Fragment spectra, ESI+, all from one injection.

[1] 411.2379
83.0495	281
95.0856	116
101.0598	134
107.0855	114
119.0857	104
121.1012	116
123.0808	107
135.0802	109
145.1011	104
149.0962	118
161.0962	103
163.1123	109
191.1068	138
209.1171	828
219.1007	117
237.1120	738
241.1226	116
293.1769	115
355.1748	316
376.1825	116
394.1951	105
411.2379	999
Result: Tentative composition C22H35O7+. (p = 0.82). It comes off at 8.1 min.
Assigned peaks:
- 411.2379 C22H35O7+ (precursor)
- 355.1748 C18H27O7+ (loss of C4H8)
- 237.1120 C13H17O4+
- 209.1171 C12H17O3+
- 191.1068 C12H15O2+
- 163.1123 C11H15O+
- 161.0962 C11H13O+
- 149.0962 C10H13O+
- 145.1011 C11H13+
- 135.0802 C9H11O+
- 123.0808 C8H11O+
- 121.1012 C9H13+
- 119.0857 C9H11+
- 107.0855 C8H11+
- 101.0598 C5H9O2+
- 95.0856 C7H11+
- 83.0495 C5H7O+

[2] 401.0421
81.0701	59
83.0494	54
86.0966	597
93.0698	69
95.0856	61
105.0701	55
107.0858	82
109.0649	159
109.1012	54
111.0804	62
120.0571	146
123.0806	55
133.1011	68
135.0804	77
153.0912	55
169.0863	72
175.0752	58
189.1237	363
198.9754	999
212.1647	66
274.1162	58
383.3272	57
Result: Fragments with one fitting formula: 169.0863 C9H13O3+, 153.0912 C9H13O2+, 135.0804 C9H11O+, 133.1011 C10H13+, 123.0806 C8H11O+, 111.0804 C7H11O+, 109.1012 C8H13+, 109.0649 C7H9O+, 107.0858 C8H11+, 105.0701 C8H9+, 95.0856 C7H11+, 93.0698 C7H9+, 86.0966 C5H12N+, 83.0494 C5H7O+, 81.0701 C6H9+. Commonly read as 86.0966 (leucine or isoleucine immonium), though other structures fit. It comes off at 8.2 min.

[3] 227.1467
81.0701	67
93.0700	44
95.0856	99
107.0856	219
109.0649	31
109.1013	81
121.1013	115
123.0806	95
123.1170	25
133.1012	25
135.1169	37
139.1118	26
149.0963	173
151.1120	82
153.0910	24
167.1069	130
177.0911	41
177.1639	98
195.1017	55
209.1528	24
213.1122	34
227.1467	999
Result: Tentative composition C13H23OS+. The call may need more than this one scan. (p = 0.71). It comes off at 8.2 min.
Assigned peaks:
- 227.1467 C13H23OS+ (precursor)
- 177.1639 C13H21+ (loss of H2OS)
- 151.1120 C10H15O+ (loss of C3H8S)
- 149.0963 C10H13O+ (loss of C3H10S)
- 139.1118 C9H15O+ (loss of C4H8S)
- 135.1169 C10H15+ (loss of C3H8OS)
- 133.1012 C10H13+ (loss of C3H10OS)
- 123.1170 C9H15+
- 123.0806 C8H11O+
- 121.1013 C9H13+
- 109.1013 C8H13+
- 109.0649 C7H9O+
- 107.0856 C8H11+
- 95.0856 C7H11+
- 93.0700 C7H9+
- 81.0701 C6H9+

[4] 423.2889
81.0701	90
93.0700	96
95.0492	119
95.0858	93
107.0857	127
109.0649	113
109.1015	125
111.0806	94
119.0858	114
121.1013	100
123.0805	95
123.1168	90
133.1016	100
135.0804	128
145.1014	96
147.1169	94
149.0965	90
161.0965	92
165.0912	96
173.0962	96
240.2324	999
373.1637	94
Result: Tentative composition C20H43N2O5S+. (p = 0.57). It comes off at 8.3 min.
Chance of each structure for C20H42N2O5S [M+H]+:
- CCCCCCCCCCCC(=O)NCCC[N+](C)(C)CC(O)CS(=O)(=O)[O-], p=20%
- other, p=80%
Assigned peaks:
- 240.2324 C15H30NO+
- 173.0962 C12H13O+
- 165.0912 C10H13O2+
- 161.0965 C11H13O+
- 149.0965 C10H13O+
- 147.1169 C11H15+
- 145.1014 C11H13+
- 135.0804 C9H11O+
- 133.1016 C10H13+
- 123.1168 C9H15+
- 123.0805 C8H11O+
- 121.1013 C9H13+
- 119.0858 C9H11+
- 111.0806 C7H11O+
- 109.1015 C8H13+
- 109.0649 C7H9O+
- 107.0857 C8H11+
- 95.0858 C7H11+
- 95.0492 C6H7O+
- 93.0700 C7H9+
- 81.0701 C6H9+

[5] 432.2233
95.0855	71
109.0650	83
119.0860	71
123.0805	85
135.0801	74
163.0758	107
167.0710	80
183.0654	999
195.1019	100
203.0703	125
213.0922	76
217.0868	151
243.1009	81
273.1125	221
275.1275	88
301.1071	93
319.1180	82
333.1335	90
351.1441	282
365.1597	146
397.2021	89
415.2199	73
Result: Tentative composition C20H34NO9+. (p = 0.54). It comes off at 8.3 min.
Assigned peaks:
- 365.1597 C19H25O7+ (loss of CH9NO2)
- 351.1441 C18H23O7+ (loss of C2H11NO2)
- 333.1335 C18H21O6+ (loss of C2H13NO3)
- 319.1180 C17H19O6+
- 301.1071 C17H17O5+
- 217.0868 C13H13O3+
- 213.0922 C14H13O2+
- 203.0703 C12H11O3+
- 195.1019 C11H15O3+
- 183.0654 C9H11O4+
- 167.0710 C9H11O3+
- 163.0758 C10H11O2+
- 135.0801 C9H11O+
- 123.0805 C8H11O+
- 119.0860 C9H11+
- 109.0650 C7H9O+
- 95.0855 C7H11+

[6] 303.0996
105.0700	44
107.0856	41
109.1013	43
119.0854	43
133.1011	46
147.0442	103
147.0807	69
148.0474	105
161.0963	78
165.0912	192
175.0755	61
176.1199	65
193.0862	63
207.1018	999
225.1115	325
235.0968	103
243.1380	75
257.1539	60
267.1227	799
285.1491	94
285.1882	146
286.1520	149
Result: Tentative composition C15H20KO4+. Another ion of the same compound would help confirm this. (p = 0.54). It comes off at 8.4 min.
Assigned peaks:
- 235.0968 C13H15O4+ (loss of C2H5K)
- 225.1115 C12H17O4+ (loss of C3H3K)
- 207.1018 C12H15O3+ (loss of C3H5KO)
- 193.0862 C11H13O3+
- 175.0755 C11H11O2+
- 165.0912 C10H13O2+
- 161.0963 C11H13O+
- 147.0807 C10H11O+
- 147.0442 C9H7O2+
- 133.1011 C10H13+
- 119.0854 C9H11+
- 109.1013 C8H13+
- 107.0856 C8H11+
- 105.0700 C8H9+

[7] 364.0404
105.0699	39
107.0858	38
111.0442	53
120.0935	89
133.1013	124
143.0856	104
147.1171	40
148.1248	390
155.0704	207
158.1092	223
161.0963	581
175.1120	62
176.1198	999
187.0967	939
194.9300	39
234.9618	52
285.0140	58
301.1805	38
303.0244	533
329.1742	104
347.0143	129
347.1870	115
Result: Neutral losses: NH3 to 347.0143. Fragments with one fitting formula: 155.0704 C8H11O3+, 143.0856 C11H11+, 133.1013 C10H13+, 111.0442 C6H7O2+. It comes off at 8.4 min.

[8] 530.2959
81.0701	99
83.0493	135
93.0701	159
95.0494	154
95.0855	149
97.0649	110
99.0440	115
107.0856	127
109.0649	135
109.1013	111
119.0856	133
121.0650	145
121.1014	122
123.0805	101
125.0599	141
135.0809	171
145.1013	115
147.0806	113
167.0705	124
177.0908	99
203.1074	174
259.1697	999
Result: Tentative composition C26H44NO10+. (p = 0.57). It comes off at 8.5 min.
Assigned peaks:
- 259.1697 C17H23O2+
- 203.1074 C13H15O2+
- 177.0908 C11H13O2+
- 167.0705 C9H11O3+
- 147.0806 C10H11O+
- 145.1013 C11H13+
- 135.0809 C9H11O+
- 125.0599 C7H9O2+
- 123.0805 C8H11O+
- 121.1014 C9H13+
- 121.0650 C8H9O+
- 119.0856 C9H11+
- 109.1013 C8H13+
- 109.0649 C7H9O+
- 107.0856 C8H11+
- 99.0440 C5H7O2+
- 97.0649 C6H9O+
- 95.0855 C7H11+
- 95.0494 C6H7O+
- 93.0701 C7H9+
- 83.0493 C5H7O+
- 81.0701 C6H9+

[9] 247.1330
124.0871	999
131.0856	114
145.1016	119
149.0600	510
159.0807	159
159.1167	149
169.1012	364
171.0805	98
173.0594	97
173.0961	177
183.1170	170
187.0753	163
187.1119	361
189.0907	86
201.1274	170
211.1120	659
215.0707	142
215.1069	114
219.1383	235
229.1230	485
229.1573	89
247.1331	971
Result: Composition C15H19O3+; not identified further. (p = 1.00). It comes off at 8.5 min.
Assigned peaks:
- 247.1331 C15H19O3+ (precursor)
- 229.1230 C15H17O2+ (loss of H2O)
- 219.1383 C14H19O2+ (loss of CO)
- 215.1069 C14H15O2+ (loss of CH4O)
- 211.1120 C15H15O+ (loss of 2 H2O)
- 201.1274 C14H17O+ (loss of CH2O2)
- 189.0907 C12H13O2+ (loss of C3H6O)
- 187.1119 C13H15O+ (loss of C2H4O2)
- 187.0753 C12H11O2+ (loss of C3H8O)
- 183.1170 C14H15+ (loss of CH2O2 + H2O)
- 173.0961 C12H13O+ (loss of C3H6O2)
- 173.0594 C11H9O2+ (loss of C4H10O)
- 171.0805 C12H11O+ (loss of C3H8O2)
- 169.1012 C13H13+ (loss of C2H6O3)
- 159.1167 C12H15+ (loss of C3H4O3)
- 159.0807 C11H11O+ (loss of C4H8O2)
- 149.0600 C9H9O2+ (loss of C6H10O)
- 145.1016 C11H13+
- 131.0856 C10H11+

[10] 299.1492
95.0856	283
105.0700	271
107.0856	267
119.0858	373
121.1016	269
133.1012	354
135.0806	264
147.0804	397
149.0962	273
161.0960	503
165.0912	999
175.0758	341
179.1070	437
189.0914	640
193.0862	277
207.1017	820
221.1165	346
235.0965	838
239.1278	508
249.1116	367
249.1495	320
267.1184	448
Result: Ion C15H23O6+, likely [M+H]+ of C15H22O6; structure open. (p = 0.86). It comes off at 8.5 min.
Assigned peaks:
- 249.1116 C14H17O4+ (loss of CH6O2)
- 239.1278 C13H19O4+ (loss of C2H4O2)
- 235.0965 C13H15O4+ (loss of C2H8O2)
- 221.1165 C13H17O3+ (loss of C2H6O3)
- 207.1017 C12H15O3+ (loss of C3H8O3)
- 193.0862 C11H13O3+
- 189.0914 C12H13O2+
- 179.1070 C11H15O2+
- 165.0912 C10H13O2+
- 161.0960 C11H13O+
- 149.0962 C10H13O+
- 147.0804 C10H11O+
- 135.0806 C9H11O+
- 133.1012 C10H13+
- 121.1016 C9H13+
- 119.0858 C9H11+
- 107.0856 C8H11+
- 105.0700 C8H9+
- 95.0856 C7H11+

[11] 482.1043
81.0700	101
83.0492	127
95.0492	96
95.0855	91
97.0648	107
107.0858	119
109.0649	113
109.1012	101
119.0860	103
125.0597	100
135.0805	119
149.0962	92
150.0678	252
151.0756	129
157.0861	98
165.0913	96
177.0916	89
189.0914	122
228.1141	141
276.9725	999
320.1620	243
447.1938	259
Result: Fragments with one fitting formula: 165.0913 C10H13O2+, 157.0861 C8H13O3+, 151.0756 C9H11O2+, 149.0962 C10H13O+, 135.0805 C9H11O+, 125.0597 C7H9O2+, 119.0860 C9H11+, 109.1012 C8H13+, 109.0649 C7H9O+, 107.0858 C8H11+, 97.0648 C6H9O+, 95.0855 C7H11+, 95.0492 C6H7O+, 83.0492 C5H7O+, 81.0700 C6H9+. It comes off at 8.7 min.

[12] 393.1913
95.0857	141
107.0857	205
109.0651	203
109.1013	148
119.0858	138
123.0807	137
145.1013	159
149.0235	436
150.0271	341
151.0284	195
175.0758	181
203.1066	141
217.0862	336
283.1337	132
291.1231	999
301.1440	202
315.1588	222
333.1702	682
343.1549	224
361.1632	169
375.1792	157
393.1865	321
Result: Tentative composition C21H29O7+. The call may need more than this one scan. (p = 0.57). It comes off at 8.8 min.
Assigned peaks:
- 393.1865 C21H29O7+ (precursor)
- 343.1549 C20H23O5+ (loss of CH6O2)
- 333.1702 C19H25O5+ (loss of C2H4O2)
- 315.1588 C19H23O4+ (loss of C2H6O3)
- 301.1440 C18H21O4+ (loss of C3H8O3)
- 291.1231 C16H19O5+
- 283.1337 C18H19O3+
- 217.0862 C13H13O3+
- 203.1066 C13H15O2+
- 175.0758 C11H11O2+
- 149.0235 C8H5O3+
- 145.1013 C11H13+
- 123.0807 C8H11O+
- 119.0858 C9H11+
- 109.1013 C8H13+
- 109.0651 C7H9O+
- 107.0857 C8H11+
- 95.0857 C7H11+

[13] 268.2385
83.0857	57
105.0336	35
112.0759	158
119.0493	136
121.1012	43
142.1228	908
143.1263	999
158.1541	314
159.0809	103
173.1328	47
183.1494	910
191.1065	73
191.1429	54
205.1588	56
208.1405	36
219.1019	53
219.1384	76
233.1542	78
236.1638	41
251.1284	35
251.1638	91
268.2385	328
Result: Fragments with one fitting formula: 158.1541 C9H20NO+, 142.1228 C8H16NO+, 112.0759 C6H10NO+, 83.0857 C6H11+. It comes off at 8.8 min.

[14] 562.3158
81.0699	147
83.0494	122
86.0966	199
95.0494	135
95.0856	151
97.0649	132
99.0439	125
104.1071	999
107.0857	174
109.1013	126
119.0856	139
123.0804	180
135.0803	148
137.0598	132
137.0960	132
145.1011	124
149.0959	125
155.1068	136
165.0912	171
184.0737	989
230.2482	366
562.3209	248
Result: Fragments with one fitting formula: 165.0912 C10H13O2+, 155.1068 C9H15O2+, 149.0959 C10H13O+, 145.1011 C11H13+, 137.0960 C9H13O+, 137.0598 C8H9O2+, 135.0803 C9H11O+, 123.0804 C8H11O+, 119.0856 C9H11+, 109.1013 C8H13+, 107.0857 C8H11+, 104.1071 C5H14NO+, 99.0439 C5H7O2+, 97.0649 C6H9O+, 95.0856 C7H11+, 95.0494 C6H7O+, 86.0966 C5H12N+, 83.0494 C5H7O+, 81.0699 C6H9+. Commonly read as 104.1071 (choline), though other structures fit. Ranked ion formulas (unconfirmed): C34H44NO6+ 0.26. It comes off at 8.8 min.

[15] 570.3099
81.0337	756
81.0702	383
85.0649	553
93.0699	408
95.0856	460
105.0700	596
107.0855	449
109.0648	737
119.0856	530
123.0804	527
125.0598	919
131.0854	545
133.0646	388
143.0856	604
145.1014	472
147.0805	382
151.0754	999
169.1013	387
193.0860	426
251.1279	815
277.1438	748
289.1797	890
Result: Fragments with one fitting formula: 169.1013 C13H13+, 151.0754 C9H11O2+, 145.1014 C11H13+, 143.0856 C11H11+, 133.0646 C9H9O+, 131.0854 C10H11+, 125.0598 C7H9O2+, 123.0804 C8H11O+, 119.0856 C9H11+, 109.0648 C7H9O+, 107.0855 C8H11+, 105.0700 C8H9+, 95.0856 C7H11+, 93.0699 C7H9+, 85.0649 C5H9O+, 81.0702 C6H9+, 81.0337 C5H5O+. Ranked ion formulas (unconfirmed): C29H48NO8S+ 0.28. It comes off at 8.9 min.

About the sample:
Source given for the study: Ocean Environmental Samples
Acquired on: Q Exactive
Run details: method: Q Exactive LC-MS
Title: 220420 PlumesBlooms EnvMetabOrbi
